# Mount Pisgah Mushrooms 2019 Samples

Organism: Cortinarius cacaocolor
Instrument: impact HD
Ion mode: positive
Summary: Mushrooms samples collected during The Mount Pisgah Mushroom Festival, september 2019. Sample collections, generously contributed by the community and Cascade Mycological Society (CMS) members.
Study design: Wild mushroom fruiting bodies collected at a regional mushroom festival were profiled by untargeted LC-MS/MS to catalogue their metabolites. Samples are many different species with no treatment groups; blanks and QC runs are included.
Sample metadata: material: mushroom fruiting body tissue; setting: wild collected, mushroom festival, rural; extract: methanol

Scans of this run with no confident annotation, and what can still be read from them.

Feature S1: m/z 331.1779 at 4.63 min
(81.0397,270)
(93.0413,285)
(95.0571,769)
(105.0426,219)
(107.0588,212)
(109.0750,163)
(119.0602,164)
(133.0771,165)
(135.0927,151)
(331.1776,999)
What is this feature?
Fragments with one fitting formula: 119.0602 C7H7N2+. No formula scored well. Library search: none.

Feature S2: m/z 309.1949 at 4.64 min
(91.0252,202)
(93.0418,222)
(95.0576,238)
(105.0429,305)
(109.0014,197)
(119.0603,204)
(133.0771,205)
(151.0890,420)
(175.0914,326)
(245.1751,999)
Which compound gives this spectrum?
Fragments with one fitting formula: 119.0603 C7H7N2+. No formula scored well. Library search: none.

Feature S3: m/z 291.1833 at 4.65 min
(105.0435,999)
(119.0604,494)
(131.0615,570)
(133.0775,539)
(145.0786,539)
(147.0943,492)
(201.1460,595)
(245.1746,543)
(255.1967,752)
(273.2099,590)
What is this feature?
Fragments with one fitting formula: 119.0604 C7H7N2+. No formula scored well. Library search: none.

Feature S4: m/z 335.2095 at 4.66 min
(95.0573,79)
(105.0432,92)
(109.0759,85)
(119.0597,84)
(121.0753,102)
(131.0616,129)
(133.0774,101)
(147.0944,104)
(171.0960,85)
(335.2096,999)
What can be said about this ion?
Fragments with one fitting formula: 121.0753 C7H9N2+, 119.0597 C7H7N2+, 109.0759 C6H9N2+. No formula scored well. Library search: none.

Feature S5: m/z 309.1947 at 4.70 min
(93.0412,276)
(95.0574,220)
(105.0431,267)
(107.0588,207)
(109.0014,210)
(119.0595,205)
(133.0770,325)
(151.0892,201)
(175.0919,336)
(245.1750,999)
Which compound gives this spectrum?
Fragments with one fitting formula: 119.0595 C7H7N2+. No formula scored well. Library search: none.

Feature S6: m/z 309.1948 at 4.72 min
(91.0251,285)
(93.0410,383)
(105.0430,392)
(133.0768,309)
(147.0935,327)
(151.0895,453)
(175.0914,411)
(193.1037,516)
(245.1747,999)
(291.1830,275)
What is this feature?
Mass differences fit H2O to 291.1830. No formula scored well. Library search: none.

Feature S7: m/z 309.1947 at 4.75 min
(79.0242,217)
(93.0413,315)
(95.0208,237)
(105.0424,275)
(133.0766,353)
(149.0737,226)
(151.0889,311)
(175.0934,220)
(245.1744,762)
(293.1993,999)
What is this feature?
No formula scored well. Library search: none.

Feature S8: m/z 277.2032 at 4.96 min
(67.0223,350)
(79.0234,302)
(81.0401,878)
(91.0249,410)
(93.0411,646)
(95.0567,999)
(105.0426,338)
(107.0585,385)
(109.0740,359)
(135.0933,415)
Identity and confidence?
No formula scored well. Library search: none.

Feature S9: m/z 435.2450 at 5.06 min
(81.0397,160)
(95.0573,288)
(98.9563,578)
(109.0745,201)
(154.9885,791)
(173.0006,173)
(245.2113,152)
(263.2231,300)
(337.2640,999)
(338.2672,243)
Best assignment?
No formula scored well. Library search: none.

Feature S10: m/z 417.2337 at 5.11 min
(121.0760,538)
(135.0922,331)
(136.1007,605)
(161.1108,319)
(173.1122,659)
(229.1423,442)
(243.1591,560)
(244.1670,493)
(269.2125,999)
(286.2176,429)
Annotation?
Fragments with one fitting formula: 121.0760 C7H9N2+. No formula scored well. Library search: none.

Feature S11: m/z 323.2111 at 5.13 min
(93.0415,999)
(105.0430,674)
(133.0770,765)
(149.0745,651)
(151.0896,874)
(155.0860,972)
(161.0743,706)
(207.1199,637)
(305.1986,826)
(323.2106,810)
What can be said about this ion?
Mass differences fit H2O to 305.1986. Fragments with one fitting formula: 155.0860 C12H11+. No formula scored well. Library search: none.

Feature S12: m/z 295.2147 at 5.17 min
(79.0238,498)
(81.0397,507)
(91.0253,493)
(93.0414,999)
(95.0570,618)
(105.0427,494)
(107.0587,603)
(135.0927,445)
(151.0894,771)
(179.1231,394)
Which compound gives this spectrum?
No formula scored well. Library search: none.

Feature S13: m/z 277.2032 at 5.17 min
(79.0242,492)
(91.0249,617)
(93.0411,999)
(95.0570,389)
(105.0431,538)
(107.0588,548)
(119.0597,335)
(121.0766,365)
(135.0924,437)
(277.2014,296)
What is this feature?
Fragments with one fitting formula: 119.0597 C7H7N2+. No formula scored well. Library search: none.

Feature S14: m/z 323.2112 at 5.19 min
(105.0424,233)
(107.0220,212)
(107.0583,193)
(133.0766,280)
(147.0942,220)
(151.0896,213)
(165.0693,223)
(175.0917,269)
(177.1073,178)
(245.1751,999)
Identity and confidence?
No formula scored well. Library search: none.

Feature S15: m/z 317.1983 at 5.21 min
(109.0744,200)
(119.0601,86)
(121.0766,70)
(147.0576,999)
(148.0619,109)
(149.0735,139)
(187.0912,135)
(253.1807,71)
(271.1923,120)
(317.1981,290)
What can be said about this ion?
Mass differences fit CH2O2 to 271.1923. Fragments with one fitting formula: 119.0601 C7H7N2+. No formula scored well. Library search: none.

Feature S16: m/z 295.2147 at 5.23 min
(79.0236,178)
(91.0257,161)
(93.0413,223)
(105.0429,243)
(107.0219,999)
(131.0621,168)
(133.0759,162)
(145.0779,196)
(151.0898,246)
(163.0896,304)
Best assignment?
No formula scored well. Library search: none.

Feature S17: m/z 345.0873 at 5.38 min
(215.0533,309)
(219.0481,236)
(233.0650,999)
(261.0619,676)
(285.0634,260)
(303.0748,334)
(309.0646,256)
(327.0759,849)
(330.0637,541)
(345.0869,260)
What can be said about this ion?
Mass differences fit H2O to 327.0759, 2 H2O to 309.0646, C2H2O to 303.0748. Ranked ion formulas (unconfirmed): C12H17N4O6S+ (85% of fragment height). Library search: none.

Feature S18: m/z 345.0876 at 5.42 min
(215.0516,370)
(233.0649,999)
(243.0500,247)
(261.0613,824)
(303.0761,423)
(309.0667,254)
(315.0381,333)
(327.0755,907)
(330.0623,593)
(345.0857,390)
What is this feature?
Mass differences fit H2O to 327.0755, C2H2O to 303.0761. Ranked ion formulas (unconfirmed): C18H15F2N2OS+ (81% of fragment height); C12H17N4O6S+ (89% of fragment height). If right, neutral C18H14F2N2OS, [M+H]+. Under C18H15F2N2OS+: fragments: 327.0755 C18H13F2N2S+, 315.0381 C16H9F2N2OS+, 303.0761 C16H13F2N2S+, 215.0516 C13H11OS+. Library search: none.

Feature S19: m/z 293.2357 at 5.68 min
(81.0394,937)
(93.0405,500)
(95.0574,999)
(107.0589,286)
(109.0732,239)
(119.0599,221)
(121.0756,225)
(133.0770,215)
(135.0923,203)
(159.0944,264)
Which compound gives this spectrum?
No formula scored well. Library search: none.

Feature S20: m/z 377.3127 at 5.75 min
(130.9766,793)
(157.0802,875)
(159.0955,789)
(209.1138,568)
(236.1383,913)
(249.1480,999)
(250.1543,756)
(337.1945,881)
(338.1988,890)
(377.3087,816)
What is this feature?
No formula scored well. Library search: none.

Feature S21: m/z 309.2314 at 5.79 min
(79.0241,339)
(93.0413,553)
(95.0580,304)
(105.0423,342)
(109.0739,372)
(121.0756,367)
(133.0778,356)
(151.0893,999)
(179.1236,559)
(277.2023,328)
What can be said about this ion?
Fragments with one fitting formula: 121.0756 C7H9N2+. No formula scored well. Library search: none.

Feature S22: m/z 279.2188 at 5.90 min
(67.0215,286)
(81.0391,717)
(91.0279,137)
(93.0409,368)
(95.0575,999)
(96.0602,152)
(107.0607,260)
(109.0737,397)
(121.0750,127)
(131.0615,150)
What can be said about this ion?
Fragments with one fitting formula: 107.0607 C6H7N2+. No formula scored well. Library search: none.

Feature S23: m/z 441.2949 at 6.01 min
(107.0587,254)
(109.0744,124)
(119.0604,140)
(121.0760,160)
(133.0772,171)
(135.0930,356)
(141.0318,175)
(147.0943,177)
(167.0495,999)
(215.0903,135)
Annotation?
Fragments with one fitting formula: 121.0760 C7H9N2+, 119.0604 C7H7N2+. No formula scored well. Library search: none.

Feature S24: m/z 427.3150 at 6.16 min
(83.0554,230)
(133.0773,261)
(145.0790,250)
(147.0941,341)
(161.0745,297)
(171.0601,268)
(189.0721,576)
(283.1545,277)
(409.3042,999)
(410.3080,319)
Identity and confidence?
Mass differences fit H2O to 409.3042. No formula scored well. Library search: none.

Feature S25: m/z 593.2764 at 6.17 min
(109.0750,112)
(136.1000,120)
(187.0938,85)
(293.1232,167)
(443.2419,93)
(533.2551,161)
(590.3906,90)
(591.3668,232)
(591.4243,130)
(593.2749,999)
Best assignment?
Mass differences fit C2H4O2 to 533.2551. No formula scored well. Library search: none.

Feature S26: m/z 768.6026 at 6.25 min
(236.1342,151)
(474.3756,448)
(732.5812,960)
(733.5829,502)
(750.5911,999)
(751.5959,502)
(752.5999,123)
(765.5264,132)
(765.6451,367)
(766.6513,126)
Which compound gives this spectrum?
Mass differences fit H2O to 750.5911, 2 H2O to 732.5812. No formula scored well. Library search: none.

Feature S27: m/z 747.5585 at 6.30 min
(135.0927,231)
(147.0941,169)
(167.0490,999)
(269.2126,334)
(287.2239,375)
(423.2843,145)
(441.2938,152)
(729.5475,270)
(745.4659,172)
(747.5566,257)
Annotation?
Mass differences fit H2O to 729.5475. No formula scored well. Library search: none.

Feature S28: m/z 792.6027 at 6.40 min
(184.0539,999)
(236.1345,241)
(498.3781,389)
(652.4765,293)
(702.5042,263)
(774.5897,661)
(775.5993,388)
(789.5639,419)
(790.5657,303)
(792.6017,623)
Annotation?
Mass differences fit H2O to 774.5897. No formula scored well. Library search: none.

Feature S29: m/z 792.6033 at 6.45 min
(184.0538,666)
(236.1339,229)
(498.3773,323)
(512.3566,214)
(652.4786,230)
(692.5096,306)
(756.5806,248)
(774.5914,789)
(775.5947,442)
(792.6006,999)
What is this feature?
Mass differences fit H2O to 774.5914, 2 H2O to 756.5806. No formula scored well. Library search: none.

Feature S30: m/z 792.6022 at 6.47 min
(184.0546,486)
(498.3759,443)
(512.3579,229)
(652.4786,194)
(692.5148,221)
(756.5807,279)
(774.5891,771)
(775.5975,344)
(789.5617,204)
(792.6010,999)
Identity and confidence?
Mass differences fit H2O to 774.5891, 2 H2O to 756.5807. No formula scored well. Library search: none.

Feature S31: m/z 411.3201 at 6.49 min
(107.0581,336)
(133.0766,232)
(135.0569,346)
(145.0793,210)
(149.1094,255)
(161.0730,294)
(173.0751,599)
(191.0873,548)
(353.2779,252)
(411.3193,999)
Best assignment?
No formula scored well. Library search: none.

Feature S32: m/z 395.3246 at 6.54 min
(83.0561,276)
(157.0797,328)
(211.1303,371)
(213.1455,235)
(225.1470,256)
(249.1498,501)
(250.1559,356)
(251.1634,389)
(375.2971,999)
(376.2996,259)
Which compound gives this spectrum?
No formula scored well. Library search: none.

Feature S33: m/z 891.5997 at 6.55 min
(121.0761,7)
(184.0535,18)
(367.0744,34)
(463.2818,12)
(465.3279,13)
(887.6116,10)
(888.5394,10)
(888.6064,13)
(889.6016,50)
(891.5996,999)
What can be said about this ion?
Fragments with one fitting formula: 121.0761 C7H9N2+. No formula scored well. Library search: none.

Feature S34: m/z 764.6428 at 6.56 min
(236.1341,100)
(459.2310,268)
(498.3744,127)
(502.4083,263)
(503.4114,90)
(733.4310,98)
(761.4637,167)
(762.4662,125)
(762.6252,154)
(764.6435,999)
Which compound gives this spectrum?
Tentative composition C46H86NO7+.
